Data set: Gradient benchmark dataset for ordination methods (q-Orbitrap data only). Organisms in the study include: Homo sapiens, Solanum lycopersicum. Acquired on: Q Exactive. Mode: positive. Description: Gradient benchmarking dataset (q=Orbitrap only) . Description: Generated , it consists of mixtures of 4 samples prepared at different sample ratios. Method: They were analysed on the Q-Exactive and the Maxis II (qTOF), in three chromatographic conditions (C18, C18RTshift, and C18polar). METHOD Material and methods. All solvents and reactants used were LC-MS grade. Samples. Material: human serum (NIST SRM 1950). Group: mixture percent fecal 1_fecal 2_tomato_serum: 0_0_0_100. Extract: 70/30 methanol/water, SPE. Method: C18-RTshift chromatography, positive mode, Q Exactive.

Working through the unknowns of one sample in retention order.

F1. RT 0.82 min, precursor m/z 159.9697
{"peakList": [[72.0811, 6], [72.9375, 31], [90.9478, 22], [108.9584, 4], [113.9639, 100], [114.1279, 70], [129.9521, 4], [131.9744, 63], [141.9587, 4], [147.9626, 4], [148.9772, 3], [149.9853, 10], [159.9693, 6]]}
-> Likely inorganic or metal-containing ion.

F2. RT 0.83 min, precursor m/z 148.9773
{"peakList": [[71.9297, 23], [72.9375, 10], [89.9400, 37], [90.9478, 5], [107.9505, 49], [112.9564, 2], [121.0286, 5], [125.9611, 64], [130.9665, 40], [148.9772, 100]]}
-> Likely inorganic or metal-containing ion.

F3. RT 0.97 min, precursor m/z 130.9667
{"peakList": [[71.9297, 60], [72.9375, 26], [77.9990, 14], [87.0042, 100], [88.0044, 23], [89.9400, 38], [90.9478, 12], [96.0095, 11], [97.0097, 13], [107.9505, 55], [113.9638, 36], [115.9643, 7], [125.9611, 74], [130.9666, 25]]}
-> Reads as iron adduct ion (FeC2H5NO2+).

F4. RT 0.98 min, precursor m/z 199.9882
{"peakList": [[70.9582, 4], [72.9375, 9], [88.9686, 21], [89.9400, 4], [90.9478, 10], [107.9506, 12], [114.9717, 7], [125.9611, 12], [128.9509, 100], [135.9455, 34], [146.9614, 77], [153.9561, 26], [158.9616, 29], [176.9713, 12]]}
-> Likely inorganic or metal-containing ion.

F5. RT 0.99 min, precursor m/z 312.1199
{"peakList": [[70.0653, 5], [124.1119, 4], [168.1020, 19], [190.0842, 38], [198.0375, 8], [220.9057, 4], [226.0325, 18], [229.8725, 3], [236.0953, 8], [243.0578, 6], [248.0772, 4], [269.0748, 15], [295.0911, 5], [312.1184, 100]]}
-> Low-mass fragments fit 124.1119 C8H14N+, 70.0653 C4H8N+.

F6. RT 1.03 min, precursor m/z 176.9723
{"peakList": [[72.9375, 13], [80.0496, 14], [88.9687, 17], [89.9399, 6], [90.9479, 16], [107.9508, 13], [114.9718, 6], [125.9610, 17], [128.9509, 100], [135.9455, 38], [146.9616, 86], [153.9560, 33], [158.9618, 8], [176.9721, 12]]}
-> Likely inorganic or metal-containing ion.

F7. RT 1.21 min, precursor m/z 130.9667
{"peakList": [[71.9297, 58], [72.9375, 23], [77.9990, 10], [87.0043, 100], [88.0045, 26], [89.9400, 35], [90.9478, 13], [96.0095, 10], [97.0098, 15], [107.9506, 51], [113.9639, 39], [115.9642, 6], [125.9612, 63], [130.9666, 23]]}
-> Reads as iron adduct ion (FeC2H5NO2+).

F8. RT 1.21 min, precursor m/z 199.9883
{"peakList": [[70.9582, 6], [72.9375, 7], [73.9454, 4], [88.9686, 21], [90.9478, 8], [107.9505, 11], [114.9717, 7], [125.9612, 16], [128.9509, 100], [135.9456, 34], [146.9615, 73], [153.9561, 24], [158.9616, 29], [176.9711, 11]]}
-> Likely inorganic or metal-containing ion.

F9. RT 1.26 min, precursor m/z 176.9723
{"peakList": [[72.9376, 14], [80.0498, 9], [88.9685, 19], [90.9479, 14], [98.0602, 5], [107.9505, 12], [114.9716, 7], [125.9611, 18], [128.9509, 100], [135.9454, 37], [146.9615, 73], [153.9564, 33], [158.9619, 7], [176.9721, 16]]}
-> Likely inorganic or metal-containing ion.

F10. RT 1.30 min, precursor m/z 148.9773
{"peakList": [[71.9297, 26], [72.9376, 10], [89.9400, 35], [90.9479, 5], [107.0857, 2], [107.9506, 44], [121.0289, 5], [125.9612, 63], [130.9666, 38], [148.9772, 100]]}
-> Likely inorganic or metal-containing ion.

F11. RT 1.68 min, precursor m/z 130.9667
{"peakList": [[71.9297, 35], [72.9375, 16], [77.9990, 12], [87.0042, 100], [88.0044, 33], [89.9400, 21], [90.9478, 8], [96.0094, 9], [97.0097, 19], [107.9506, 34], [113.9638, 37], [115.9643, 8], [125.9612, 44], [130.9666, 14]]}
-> Reads as iron adduct ion (FeC2H5NO2+).

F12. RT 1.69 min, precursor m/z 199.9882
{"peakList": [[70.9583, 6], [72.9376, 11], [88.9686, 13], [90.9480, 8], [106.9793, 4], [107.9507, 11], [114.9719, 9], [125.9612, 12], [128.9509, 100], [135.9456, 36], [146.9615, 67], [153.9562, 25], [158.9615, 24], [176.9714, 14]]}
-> Likely inorganic or metal-containing ion.

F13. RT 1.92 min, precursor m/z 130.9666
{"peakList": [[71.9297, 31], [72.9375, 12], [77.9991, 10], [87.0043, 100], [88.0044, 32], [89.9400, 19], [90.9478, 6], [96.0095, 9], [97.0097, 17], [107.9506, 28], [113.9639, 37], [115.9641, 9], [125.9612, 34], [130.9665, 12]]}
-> Reads as iron adduct ion (FeC2H5NO2+).

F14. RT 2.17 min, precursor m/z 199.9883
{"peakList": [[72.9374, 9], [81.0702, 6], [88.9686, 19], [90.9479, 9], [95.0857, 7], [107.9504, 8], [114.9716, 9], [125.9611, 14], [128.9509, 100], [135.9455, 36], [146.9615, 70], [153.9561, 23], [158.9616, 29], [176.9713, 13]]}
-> Likely inorganic or metal-containing ion.

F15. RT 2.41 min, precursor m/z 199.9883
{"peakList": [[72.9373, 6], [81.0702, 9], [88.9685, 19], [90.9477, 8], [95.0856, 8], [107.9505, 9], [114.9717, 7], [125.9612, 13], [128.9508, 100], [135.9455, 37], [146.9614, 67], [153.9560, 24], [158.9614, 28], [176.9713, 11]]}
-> Likely inorganic or metal-containing ion.

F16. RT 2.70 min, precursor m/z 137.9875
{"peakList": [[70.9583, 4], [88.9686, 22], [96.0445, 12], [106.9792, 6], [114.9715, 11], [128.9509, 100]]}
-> Likely inorganic or metal-containing ion.

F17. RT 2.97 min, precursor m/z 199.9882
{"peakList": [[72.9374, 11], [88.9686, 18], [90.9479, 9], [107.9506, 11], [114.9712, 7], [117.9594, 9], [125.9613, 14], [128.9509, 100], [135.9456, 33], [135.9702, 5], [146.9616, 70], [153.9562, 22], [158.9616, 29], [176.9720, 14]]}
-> Likely inorganic or metal-containing ion.

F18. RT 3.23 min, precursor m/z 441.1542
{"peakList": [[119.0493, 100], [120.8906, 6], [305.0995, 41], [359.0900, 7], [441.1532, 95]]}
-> Ion C22H26NaO8+, likely [M+Na]+ of C22H26O8; structure open. Likely class: Benzene and substituted derivatives. This scan alone may not settle the call.
Annotated peaks: 441.1532 C22H26NaO8+ (precursor); 305.0995 C14H18NaO6+; 119.0493 C8H7O+

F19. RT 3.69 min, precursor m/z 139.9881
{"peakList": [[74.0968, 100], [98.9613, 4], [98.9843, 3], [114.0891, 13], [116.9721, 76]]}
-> Likely inorganic or metal-containing ion. This scan alone may not settle the call.

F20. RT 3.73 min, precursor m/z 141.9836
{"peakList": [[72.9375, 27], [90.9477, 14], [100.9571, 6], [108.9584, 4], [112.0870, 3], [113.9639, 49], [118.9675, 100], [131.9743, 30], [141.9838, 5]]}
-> Likely inorganic or metal-containing ion.

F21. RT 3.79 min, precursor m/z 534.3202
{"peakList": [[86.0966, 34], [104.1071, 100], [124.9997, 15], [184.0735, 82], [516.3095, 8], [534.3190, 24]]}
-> Likely the lipid PC 18:2 (C26H48NO8P, [M+H]+).
Annotated peaks: 534.3190 C26H49NO8P+ (precursor); 516.3095 C26H47NO7P+ (H2O lost); 184.0735 C5H15NO4P+; 124.9997 C2H6O4P+; 104.1071 C5H14NO+; 86.0966 C5H12N+

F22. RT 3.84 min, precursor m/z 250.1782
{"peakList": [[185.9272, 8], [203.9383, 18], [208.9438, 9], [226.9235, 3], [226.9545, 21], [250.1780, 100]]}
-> Likely inorganic or metal-containing ion.

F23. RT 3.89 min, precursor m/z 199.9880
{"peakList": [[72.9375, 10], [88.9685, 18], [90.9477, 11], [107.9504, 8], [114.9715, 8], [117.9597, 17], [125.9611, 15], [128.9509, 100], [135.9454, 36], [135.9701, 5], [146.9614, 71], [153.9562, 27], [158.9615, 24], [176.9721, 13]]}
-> Likely inorganic or metal-containing ion.

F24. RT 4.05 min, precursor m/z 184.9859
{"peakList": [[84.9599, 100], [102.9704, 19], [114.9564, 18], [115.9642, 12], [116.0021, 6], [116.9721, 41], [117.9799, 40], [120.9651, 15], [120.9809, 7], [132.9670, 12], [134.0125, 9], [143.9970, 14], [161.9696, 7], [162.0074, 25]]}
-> Likely inorganic or metal-containing ion.

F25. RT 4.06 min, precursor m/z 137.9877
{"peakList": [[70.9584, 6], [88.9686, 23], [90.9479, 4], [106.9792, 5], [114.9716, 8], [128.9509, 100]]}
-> Likely inorganic or metal-containing ion.

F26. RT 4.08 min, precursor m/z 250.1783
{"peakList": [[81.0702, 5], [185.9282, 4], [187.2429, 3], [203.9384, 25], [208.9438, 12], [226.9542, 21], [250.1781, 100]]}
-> Likely inorganic or metal-containing ion.

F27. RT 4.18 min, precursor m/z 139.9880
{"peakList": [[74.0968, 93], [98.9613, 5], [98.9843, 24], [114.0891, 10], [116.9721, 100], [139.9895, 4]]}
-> Likely inorganic or metal-containing ion. This scan alone may not settle the call.

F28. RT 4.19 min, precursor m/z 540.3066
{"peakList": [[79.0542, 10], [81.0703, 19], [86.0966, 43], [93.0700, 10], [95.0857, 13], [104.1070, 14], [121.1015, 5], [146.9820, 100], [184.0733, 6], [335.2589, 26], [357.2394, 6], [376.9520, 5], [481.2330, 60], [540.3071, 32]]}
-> Ion C26H48NNaO7P+, likely [M+Na]+ of C26H48NO7P; structure open. Likely class: Glycerophospholipids.
Annotated peaks: 540.3071 C26H48NNaO7P+ (precursor); 481.2330 C23H39NaO7P+ (C3H9N lost); 335.2589 C21H35O3+; 146.9820 C2H5NaO4P+; 121.1015 C9H13+; 104.1070 C5H14NO+; 95.0857 C7H11+; 93.0700 C7H9+; 86.0966 C5H12N+; 81.0703 C6H9+; 79.0542 C6H7+

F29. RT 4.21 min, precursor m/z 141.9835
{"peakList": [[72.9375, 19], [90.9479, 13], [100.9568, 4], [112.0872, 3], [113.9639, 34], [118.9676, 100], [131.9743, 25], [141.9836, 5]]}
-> Likely inorganic or metal-containing ion.
